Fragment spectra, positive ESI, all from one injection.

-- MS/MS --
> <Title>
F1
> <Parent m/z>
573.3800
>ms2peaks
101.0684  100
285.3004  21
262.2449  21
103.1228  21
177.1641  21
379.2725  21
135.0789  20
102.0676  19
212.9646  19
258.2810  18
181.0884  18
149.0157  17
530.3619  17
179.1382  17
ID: Fragments with one fitting formula: 103.1228 C5H15N2+. Formula: undetermined. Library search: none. It comes off at 586 s.

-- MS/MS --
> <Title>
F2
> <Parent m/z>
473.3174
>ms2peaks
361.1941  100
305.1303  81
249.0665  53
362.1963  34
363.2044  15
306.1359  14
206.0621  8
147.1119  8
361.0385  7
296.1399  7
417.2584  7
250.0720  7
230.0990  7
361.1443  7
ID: C29H46O3P+; most likely C29H45O3P as [M+H]+. No structure assigned. Likely class: Benzene and substituted derivatives. It comes off at 585 s.
Possible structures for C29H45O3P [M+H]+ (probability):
  CC(C)(C)c1ccc(OP(C)(=O)Oc2ccc(C(C)(C)C)cc2C(C)(C)C)c(C(C)(C)C)c1 (25%)
  bis(2,4-ditert-butylphenyl) methyl phosphite, COP(Oc1ccc(C(C)(C)C)cc1C(C)(C)C)Oc1ccc(C(C)(C)C)cc1C(C)(C)C (14%)
  Cc1cc(C(C)(C)C)c(OP(O)Oc2ccc(C(C)(C)C)cc2C(C)(C)C)c(C(C)(C)C)c1 (11%)
  other (50%)
Peak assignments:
  363.2044 C21H32O3P+
  361.1941 C21H30O3P+
  305.1303 C17H22O3P+
  249.0665 C13H14O3P+

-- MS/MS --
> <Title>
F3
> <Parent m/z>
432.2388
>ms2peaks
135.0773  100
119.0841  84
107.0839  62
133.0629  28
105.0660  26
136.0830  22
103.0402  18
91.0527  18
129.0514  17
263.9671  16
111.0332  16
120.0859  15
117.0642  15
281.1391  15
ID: Ion formula probably C24H34NO6+. Another ion of the same compound would help confirm this. Some main peaks are unassigned, so the spectrum may be mixed. It comes off at 361 s.

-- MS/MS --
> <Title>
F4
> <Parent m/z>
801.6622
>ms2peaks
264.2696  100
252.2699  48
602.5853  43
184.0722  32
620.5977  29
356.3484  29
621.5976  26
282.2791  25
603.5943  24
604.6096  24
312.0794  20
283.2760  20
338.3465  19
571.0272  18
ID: Mass differences fit C6H12O6 to 621.5976. Formula: undetermined. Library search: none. It comes off at 739 s.

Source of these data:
Organism listed for the study: Homo sapiens
Instrument: maXis
Preparation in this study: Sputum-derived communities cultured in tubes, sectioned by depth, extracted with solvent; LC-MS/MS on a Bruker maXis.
Material: sputum culture section
Treatment: tobramycin
Title: 3D WinCF Tubes
